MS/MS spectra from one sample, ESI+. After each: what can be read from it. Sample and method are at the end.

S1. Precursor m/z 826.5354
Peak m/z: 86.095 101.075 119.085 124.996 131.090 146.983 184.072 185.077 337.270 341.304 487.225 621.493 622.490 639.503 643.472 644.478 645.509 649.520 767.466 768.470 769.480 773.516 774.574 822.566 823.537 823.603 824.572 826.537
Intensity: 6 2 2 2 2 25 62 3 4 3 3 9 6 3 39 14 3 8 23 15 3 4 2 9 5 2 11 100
ann: - - - - - [C2H5NaO4P+] - - - - - [C44H63NO+•] - - - [C37H68NNaO4P+] - - [C43H69NaO8P+ loss of C3H9N] [C43H70NaO8P+•] [C43H71NaO8P+ loss of C3H7N] [C45H74O8P+ loss of CH4NNa] - - - - - [precursor]
Ion formula C46H78NNaO8P+; adduct and structure open. Another ion of the same compound would help confirm this. RT 747 s.

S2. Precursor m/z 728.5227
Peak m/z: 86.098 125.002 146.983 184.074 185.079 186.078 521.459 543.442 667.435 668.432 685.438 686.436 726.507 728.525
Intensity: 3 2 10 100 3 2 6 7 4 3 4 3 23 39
ann: - - [C2H5NaO4P+] - - - [C33H61O4+] - - - - - - [precursor]
Tentative composition C38H76NNaO8P+. Another ion of the same compound would help confirm this. RT 761 s.

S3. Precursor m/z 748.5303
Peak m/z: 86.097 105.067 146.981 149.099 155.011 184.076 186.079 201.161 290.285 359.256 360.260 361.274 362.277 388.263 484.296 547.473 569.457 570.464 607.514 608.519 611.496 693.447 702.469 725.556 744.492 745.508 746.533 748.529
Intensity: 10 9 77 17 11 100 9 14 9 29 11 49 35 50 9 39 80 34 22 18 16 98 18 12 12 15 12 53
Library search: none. No confident formula. Neutral losses: C2H8NO4P to 607.514. RT 790 s.

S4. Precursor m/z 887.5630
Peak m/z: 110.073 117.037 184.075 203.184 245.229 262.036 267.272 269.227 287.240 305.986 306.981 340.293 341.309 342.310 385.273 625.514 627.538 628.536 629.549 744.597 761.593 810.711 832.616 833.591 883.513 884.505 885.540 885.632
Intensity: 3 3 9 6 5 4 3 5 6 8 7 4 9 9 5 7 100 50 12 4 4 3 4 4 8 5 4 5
ann: - - - - - - - [C20H29+] - - - - - - [C18H42O6P+] - [C41H71O4+] - - - - - - - - - - -
Likely the lipid PI 38:4 (C47H83O13P, [M+H]+). RT 734 s.

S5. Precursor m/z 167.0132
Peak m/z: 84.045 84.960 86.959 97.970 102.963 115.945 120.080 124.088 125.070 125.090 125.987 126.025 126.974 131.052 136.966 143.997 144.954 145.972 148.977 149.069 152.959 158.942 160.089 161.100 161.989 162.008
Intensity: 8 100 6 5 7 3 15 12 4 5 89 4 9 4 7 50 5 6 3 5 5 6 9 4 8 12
Likely manganese adduct ion: MnC6H10NO+. RT 817 s.

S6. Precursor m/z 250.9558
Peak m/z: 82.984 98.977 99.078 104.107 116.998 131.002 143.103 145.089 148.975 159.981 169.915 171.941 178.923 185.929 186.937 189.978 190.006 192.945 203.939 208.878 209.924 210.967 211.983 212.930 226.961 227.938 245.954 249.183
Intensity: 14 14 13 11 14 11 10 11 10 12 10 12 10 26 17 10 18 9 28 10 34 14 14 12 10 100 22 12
Likely inorganic or metal-containing ion. RT 855 s.

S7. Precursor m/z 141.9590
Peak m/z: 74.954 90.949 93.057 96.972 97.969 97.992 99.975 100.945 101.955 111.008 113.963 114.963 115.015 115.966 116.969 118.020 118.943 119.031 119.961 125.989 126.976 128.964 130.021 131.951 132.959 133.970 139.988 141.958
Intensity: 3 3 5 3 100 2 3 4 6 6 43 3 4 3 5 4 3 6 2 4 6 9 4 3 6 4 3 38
Likely inorganic or metal-containing ion. RT 810 s.

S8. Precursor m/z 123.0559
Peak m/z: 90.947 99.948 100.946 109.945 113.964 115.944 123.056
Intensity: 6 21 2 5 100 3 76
Tentative composition C6H7N2O+. Much of the strong signal is not assigned to this ion. RT 814 s.

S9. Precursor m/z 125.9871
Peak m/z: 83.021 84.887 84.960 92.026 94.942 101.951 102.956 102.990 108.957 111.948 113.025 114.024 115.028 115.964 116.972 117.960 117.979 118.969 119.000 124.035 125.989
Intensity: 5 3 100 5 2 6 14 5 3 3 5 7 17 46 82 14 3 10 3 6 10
Likely inorganic or metal-containing ion. RT 802 s.

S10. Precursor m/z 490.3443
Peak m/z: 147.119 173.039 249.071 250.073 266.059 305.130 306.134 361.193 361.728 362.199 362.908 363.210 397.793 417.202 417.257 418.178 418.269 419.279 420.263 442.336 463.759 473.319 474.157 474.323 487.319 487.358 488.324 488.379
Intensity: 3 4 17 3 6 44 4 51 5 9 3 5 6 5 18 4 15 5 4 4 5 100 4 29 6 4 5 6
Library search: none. Ranked ion formulas (unconfirmed): C31H44N3O2+, score 0.44. Neutral losses: NH3 to 473.319. RT 723 s.

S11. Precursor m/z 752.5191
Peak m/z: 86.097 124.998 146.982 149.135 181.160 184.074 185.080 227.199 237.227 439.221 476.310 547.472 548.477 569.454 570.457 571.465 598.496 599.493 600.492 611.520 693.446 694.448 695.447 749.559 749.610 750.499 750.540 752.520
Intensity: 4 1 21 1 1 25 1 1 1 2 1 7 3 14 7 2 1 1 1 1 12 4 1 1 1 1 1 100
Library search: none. No confident formula. Neutral losses: C3H9N to 693.446. RT 776 s.

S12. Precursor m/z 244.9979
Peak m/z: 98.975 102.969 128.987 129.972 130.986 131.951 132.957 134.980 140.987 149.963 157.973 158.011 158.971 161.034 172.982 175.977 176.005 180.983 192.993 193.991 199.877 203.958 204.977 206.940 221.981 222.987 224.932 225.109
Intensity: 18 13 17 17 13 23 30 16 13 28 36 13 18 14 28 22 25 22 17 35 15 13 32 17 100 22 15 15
Likely inorganic or metal-containing ion. RT 830 s.

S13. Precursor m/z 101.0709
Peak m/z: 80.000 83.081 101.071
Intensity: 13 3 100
Tentative composition C4H9N2O+. RT 751 s.

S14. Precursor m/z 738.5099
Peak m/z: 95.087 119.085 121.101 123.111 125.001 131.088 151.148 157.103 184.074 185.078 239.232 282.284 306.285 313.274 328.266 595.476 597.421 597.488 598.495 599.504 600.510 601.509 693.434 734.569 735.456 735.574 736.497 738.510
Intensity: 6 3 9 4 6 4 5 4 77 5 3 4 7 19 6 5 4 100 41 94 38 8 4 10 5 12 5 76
Ion formula C41H73NO8P+; adduct and structure open. RT 774 s.

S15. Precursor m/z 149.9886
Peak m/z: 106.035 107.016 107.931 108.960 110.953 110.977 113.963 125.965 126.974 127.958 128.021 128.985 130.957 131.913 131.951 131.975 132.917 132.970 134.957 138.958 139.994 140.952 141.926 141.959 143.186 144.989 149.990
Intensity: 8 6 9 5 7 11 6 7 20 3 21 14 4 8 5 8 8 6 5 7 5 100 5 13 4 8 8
Likely inorganic or metal-containing ion. RT 820 s.

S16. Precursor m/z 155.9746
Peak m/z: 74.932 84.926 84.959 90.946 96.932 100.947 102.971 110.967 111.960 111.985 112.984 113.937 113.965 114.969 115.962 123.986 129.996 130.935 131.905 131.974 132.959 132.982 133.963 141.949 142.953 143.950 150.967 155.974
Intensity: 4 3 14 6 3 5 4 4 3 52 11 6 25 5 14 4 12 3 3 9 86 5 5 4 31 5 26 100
Likely inorganic or metal-containing ion. RT 812 s.

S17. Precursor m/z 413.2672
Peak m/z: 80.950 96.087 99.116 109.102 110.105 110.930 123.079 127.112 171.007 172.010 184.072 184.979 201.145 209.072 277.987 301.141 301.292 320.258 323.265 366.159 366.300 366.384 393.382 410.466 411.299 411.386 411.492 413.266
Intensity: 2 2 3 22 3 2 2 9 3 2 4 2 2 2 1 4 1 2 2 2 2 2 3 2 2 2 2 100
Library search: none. No confident formula. RT 719 s.

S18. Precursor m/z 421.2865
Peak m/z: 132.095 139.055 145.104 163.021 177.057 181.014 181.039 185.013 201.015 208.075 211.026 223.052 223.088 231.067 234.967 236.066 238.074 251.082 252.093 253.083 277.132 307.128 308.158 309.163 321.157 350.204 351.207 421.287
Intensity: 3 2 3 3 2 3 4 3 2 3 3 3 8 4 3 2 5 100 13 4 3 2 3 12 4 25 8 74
ann: - - - - - - - - - - - - [C14H11N2O+] - - - - [C15H11N2O2+] - - - - - - - - - [precursor]
Likely formula C27H36N2O2 ([M+H]+, ion C27H37N2O2+). This scan alone may not settle the call. RT 753 s.
Candidates for C27H36N2O2 [M+H]+, with the chance of each: 1-(2-ethylhexylamino)-4-(pentylamino)anthracene-9,10-dione, CCCCCNc1ccc(NCC(CC)CCCC)c2c1C(=O)c1ccccc1C2=O, p=0.08; CCCCCCCCNc1ccc(NCCCCC)c2c1C(=O)c1ccccc1C2=O (in silico), p=0.07; CCCCC(CC)CNc1ccc(NCCC(C)C)c2c1C(=O)c1ccccc1C2=O, p=0.06; not listed, p=0.79

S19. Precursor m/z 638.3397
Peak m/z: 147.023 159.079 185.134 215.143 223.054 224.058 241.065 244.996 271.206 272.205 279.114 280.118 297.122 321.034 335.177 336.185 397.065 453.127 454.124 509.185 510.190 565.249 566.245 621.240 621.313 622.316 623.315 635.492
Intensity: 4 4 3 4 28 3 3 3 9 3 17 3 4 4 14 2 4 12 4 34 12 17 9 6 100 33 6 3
ann: - - - - - - - - [C19H27O+] - [C8H25O6P2+] - - - [C19H28O3P+] - - - - [C25H35O7P2+] - [C29H43O7P2+ loss of C4H11N] [C28H42NO7P2+ loss of C5H12] - [C33H51O7P2+ loss of NH3] - - -
Tentative composition C33H54NO7P2+. RT 725 s.

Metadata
Sample origin: Mus musculus
MS platform: Bruker impact HD (Q-TOF)
Study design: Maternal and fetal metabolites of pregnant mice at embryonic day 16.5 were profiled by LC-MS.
Time: embryonic day 16.5
Title: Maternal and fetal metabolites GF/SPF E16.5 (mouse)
